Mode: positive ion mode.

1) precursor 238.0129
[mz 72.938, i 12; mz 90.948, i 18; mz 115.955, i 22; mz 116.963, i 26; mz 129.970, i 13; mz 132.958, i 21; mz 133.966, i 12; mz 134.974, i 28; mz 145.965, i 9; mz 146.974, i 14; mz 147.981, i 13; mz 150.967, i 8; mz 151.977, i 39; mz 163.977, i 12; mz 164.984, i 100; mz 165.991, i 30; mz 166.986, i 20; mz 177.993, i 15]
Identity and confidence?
Reads as inorganic or metal-containing ion. (p = 0.80). RT = 12.5 min

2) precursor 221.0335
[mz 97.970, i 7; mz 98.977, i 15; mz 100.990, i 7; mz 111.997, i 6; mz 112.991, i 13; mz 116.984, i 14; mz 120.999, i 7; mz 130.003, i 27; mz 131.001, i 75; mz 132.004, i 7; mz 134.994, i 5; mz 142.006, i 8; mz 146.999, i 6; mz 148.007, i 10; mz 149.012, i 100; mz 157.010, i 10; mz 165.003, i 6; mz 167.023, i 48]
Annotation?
Likely calcium adduct ion: CaC6H13O6+. (p = 0.74). RT = 12.3 min

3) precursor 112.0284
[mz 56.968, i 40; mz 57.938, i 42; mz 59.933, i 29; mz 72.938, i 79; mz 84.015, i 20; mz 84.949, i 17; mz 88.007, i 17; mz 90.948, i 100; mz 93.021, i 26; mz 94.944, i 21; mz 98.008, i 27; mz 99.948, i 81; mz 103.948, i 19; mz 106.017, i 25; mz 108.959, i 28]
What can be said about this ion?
Reads as inorganic or metal-containing ion. This scan alone may not settle the call. (p = 0.77). RT = 12.3 min

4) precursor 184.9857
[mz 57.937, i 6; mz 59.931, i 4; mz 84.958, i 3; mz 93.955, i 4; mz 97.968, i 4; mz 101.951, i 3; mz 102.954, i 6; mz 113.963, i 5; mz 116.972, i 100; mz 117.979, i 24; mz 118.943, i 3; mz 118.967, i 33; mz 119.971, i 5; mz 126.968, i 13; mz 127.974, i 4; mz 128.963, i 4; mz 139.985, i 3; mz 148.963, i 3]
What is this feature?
Reads as inorganic or metal-containing ion. (p = 0.80). RT = 12.3 min

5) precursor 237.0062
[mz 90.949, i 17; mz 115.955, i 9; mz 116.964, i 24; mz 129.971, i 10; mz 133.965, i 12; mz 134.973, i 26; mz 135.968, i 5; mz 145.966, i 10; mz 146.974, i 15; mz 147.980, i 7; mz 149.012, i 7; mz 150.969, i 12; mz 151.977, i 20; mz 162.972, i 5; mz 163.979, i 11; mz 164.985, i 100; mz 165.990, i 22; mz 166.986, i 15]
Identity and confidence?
Reads as inorganic or metal-containing ion. (p = 0.80). RT = 12.4 min

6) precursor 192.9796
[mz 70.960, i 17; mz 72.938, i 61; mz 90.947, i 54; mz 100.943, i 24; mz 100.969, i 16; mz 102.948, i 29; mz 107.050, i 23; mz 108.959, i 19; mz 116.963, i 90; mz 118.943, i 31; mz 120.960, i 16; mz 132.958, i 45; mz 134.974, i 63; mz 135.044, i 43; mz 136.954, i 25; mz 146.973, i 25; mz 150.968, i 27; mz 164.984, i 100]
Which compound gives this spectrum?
Reads as inorganic or metal-containing ion. (p = 0.80). RT = 12.4 min

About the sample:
Source given for the study: food metagenome
Acquired on: maXis
Run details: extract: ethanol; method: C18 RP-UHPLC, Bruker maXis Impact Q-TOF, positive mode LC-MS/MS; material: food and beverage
Title: Global Foodomics dataset 3500
